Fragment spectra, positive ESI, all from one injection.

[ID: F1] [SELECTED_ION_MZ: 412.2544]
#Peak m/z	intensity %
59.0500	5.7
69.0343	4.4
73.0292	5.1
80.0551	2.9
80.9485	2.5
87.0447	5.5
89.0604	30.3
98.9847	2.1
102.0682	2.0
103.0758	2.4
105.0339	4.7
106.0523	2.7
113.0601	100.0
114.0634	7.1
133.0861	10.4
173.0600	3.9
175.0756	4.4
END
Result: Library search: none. Formula: undetermined. Low-mass fragments fit 113.0601 C6H9O2+, 89.0604 C4H9O2+, 87.0447 C4H7O2+, 73.0292 C3H5O2+. Observed at 426 s.

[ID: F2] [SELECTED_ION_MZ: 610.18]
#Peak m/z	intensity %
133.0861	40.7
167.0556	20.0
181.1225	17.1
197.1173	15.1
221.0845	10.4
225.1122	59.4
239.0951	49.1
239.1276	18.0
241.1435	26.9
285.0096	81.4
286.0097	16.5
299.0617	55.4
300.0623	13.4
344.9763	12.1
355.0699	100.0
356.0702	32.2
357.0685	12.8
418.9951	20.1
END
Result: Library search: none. Formula: undetermined. Observed at 426 s.

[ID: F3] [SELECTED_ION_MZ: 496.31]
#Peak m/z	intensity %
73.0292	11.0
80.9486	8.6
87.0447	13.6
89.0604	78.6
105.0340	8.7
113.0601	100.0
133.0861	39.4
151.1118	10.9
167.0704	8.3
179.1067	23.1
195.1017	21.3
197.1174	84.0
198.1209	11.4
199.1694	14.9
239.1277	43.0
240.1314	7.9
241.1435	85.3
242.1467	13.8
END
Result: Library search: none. Formula: undetermined. Low-mass fragments fit 113.0601 C6H9O2+, 89.0604 C4H9O2+, 87.0447 C4H7O2+, 73.0292 C3H5O2+. Observed at 426 s.

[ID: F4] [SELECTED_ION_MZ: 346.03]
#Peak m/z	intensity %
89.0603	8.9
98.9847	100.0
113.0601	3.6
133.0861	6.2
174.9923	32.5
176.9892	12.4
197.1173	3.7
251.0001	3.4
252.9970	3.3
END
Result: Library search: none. Formula: undetermined. Low-mass fragments fit 89.0603 C4H9O2+. Observed at 427 s.

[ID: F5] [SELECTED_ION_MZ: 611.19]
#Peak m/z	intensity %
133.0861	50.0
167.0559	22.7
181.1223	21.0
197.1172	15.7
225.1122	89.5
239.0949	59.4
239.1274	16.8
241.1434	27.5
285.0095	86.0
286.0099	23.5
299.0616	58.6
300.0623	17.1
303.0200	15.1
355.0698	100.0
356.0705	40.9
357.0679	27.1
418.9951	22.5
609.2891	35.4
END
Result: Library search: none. Formula: undetermined. Observed at 427 s.

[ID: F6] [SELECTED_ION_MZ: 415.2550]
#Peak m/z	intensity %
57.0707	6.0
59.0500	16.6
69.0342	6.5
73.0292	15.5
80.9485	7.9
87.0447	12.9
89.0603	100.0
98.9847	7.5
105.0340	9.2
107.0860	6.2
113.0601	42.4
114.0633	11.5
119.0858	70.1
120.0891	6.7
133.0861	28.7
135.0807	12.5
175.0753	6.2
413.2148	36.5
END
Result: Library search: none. Formula: undetermined. Low-mass fragments fit 135.0807 C9H11O+, 119.0858 C9H11+, 113.0601 C6H9O2+, 107.0860 C8H11+, 89.0603 C4H9O2+, 87.0447 C4H7O2+, 73.0292 C3H5O2+, 69.0342 C4H5O+, 59.0500 C3H7O+. Observed at 428 s.

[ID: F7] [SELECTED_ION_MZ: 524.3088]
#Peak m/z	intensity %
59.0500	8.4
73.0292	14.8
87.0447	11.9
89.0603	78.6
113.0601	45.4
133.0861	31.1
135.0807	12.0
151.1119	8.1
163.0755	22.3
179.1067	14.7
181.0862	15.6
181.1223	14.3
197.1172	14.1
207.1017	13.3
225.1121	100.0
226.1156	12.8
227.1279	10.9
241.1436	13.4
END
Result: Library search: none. Formula: undetermined. Low-mass fragments fit 135.0807 C9H11O+, 113.0601 C6H9O2+, 89.0603 C4H9O2+, 87.0447 C4H7O2+, 73.0292 C3H5O2+, 59.0500 C3H7O+. Observed at 429 s.

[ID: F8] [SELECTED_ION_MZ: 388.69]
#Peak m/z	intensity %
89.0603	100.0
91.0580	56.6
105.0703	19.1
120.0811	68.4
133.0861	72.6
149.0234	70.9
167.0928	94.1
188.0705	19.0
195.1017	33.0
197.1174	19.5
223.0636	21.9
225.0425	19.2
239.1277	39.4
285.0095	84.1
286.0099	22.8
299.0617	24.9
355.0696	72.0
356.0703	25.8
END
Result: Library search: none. Formula: undetermined. Low-mass fragments fit 120.0811 C8H10N+, 105.0703 C8H9+, 89.0603 C4H9O2+. Observed at 429 s.

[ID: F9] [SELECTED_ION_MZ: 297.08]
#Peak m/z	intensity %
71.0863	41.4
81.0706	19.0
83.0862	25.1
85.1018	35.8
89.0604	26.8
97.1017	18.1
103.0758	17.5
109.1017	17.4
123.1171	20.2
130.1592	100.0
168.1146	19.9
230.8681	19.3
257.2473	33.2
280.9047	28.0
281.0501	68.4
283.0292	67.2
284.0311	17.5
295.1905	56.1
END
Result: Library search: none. Formula: undetermined. Low-mass fragments fit 123.1171 C9H15+, 109.1017 C8H13+, 103.0758 C5H11O2+, 97.1017 C7H13+, 89.0604 C4H9O2+, 85.1018 C6H13+, 83.0862 C6H11+, 81.0706 C6H9+, 71.0863 C5H11+. Observed at 429 s.

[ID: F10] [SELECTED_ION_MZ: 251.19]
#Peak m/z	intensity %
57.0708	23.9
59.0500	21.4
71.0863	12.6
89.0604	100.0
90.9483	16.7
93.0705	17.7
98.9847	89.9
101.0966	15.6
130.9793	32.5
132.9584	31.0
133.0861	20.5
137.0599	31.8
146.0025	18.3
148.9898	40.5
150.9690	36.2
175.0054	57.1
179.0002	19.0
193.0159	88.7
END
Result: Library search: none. Formula: undetermined. Low-mass fragments fit 101.0966 C6H13O+, 71.0863 C5H11+. Observed at 429 s.

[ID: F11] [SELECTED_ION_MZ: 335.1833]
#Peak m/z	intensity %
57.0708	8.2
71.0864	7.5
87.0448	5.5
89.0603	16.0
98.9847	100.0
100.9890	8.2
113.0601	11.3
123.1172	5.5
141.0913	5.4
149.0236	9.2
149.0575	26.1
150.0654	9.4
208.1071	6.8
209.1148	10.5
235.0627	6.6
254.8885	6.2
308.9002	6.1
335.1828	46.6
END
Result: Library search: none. Formula: undetermined. Low-mass fragments fit 141.0913 C8H13O2+, 123.1172 C9H15+, 113.0601 C6H9O2+, 89.0603 C4H9O2+, 87.0448 C4H7O2+, 71.0864 C5H11+. Observed at 429 s.

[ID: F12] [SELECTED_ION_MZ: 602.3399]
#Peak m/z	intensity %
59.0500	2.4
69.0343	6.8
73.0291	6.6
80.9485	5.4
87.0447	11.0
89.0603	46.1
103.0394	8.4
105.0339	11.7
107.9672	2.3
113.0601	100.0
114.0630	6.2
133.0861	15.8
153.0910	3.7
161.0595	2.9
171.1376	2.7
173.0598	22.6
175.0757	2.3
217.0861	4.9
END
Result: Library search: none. Formula: undetermined. Low-mass fragments fit 113.0601 C6H9O2+, 103.0394 C4H7O3+, 89.0603 C4H9O2+, 87.0447 C4H7O2+, 73.0291 C3H5O2+, 69.0343 C4H5O+. Observed at 429 s.

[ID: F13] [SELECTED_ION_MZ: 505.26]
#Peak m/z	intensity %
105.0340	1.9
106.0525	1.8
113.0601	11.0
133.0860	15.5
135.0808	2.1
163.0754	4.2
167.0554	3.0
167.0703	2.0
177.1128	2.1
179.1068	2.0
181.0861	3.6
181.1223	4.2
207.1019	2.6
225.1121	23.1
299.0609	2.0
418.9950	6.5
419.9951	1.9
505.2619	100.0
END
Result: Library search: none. Formula: undetermined. Low-mass fragments fit 135.0808 C9H11O+, 113.0601 C6H9O2+. Observed at 430 s.

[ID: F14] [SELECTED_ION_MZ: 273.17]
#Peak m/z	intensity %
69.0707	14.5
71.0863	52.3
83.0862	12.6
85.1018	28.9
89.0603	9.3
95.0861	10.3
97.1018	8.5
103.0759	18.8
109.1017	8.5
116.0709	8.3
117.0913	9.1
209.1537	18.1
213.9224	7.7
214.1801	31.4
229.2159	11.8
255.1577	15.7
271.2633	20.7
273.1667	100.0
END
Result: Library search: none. Formula: undetermined. Low-mass fragments fit 117.0913 C6H13O2+, 109.1017 C8H13+, 103.0759 C5H11O2+, 97.1018 C7H13+, 95.0861 C7H11+, 89.0603 C4H9O2+, 85.1018 C6H13+, 83.0862 C6H11+, 71.0863 C5H11+, 69.0707 C5H9+. Observed at 430 s.

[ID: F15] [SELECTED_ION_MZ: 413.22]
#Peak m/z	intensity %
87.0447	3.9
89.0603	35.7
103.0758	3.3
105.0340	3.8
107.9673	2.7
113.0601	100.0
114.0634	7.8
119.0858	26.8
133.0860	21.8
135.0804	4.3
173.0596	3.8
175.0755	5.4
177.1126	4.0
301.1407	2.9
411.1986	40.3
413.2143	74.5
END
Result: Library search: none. Formula: undetermined. Low-mass fragments fit 119.0858 C9H11+, 113.0601 C6H9O2+, 89.0603 C4H9O2+. Observed at 431 s.

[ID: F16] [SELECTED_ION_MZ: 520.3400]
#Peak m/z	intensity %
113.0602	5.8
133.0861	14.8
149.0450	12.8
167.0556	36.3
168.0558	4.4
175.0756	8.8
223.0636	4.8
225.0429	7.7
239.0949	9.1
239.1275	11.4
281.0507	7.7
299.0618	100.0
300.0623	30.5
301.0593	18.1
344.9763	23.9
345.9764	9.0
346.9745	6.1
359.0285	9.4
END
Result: Reads as siloxane background ion. Observed at 432 s.

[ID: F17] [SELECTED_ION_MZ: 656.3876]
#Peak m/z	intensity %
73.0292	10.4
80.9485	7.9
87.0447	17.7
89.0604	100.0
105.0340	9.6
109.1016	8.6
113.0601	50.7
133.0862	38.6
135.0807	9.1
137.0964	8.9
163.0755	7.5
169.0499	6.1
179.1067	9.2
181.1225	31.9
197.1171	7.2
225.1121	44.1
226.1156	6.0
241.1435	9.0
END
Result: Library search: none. Formula: undetermined. Low-mass fragments fit 137.0964 C9H13O+, 135.0807 C9H11O+, 113.0601 C6H9O2+, 109.1016 C8H13+, 89.0604 C4H9O2+, 87.0447 C4H7O2+, 73.0292 C3H5O2+. Observed at 432 s.

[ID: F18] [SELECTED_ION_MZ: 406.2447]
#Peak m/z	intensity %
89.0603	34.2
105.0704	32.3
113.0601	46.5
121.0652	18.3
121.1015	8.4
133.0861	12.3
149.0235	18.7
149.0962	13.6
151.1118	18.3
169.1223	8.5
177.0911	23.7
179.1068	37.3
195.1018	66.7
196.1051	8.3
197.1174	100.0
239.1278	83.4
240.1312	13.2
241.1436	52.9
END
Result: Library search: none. Formula: undetermined. Low-mass fragments fit 121.1015 C9H13+, 121.0652 C8H9O+, 113.0601 C6H9O2+, 105.0704 C8H9+, 89.0603 C4H9O2+. Observed at 432 s.

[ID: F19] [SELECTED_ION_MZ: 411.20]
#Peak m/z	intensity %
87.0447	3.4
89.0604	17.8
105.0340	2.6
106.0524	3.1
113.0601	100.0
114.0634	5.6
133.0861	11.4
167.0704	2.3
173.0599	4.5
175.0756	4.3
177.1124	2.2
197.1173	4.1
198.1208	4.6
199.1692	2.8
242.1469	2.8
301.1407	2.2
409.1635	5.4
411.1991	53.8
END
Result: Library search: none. Formula: undetermined. Low-mass fragments fit 113.0601 C6H9O2+, 89.0604 C4H9O2+. Observed at 433 s.

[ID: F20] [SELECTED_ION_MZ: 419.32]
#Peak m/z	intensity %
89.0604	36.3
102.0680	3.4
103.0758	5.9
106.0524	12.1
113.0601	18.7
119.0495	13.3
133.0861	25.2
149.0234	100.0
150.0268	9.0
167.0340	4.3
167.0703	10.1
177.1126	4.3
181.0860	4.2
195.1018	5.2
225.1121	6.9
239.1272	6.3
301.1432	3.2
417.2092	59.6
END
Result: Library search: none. Formula: undetermined. Low-mass fragments fit 113.0601 C6H9O2+, 103.0758 C5H11O2+, 89.0604 C4H9O2+. Observed at 434 s.

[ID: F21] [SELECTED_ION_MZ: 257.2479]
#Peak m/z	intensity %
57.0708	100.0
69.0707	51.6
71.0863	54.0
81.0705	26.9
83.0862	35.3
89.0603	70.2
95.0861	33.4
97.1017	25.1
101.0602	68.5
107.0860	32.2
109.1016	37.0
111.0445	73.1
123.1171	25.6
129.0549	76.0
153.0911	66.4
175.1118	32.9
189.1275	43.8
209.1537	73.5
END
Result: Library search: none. Formula: undetermined. Low-mass fragments fit 101.0602 C5H9O2+, 97.1017 C7H13+, 89.0603 C4H9O2+, 83.0862 C6H11+, 71.0863 C5H11+, 69.0707 C5H9+. Observed at 434 s.

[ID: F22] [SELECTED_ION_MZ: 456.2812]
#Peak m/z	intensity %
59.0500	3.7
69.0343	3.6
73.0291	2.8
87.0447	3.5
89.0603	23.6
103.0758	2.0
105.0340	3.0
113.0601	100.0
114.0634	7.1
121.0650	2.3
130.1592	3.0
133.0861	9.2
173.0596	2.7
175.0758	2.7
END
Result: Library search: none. Formula: undetermined. Low-mass fragments fit 113.0601 C6H9O2+, 89.0603 C4H9O2+. Observed at 435 s.

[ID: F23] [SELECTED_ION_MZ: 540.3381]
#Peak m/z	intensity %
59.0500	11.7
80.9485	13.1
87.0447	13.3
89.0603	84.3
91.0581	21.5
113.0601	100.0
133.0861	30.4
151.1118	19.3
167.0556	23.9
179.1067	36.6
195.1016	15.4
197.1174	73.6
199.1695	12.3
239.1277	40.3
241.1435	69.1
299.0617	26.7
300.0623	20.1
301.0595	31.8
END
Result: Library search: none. Formula: undetermined. Low-mass fragments fit 113.0601 C6H9O2+, 89.0603 C4H9O2+, 87.0447 C4H7O2+. Observed at 437 s.

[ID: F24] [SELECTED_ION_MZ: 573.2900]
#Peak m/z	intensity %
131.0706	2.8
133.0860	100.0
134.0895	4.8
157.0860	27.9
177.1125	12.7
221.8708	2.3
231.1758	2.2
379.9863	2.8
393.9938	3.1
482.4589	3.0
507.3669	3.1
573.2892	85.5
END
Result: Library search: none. Formula: undetermined. Observed at 437 s.

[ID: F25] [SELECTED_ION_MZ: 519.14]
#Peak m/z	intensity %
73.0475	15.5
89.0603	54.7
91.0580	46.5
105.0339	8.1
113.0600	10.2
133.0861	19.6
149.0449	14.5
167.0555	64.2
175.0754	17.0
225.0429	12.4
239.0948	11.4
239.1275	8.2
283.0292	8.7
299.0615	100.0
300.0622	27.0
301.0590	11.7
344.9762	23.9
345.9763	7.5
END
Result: Reads as siloxane background ion. Observed at 437 s.

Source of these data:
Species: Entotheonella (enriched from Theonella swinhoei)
MS platform: Q Exactive
Study: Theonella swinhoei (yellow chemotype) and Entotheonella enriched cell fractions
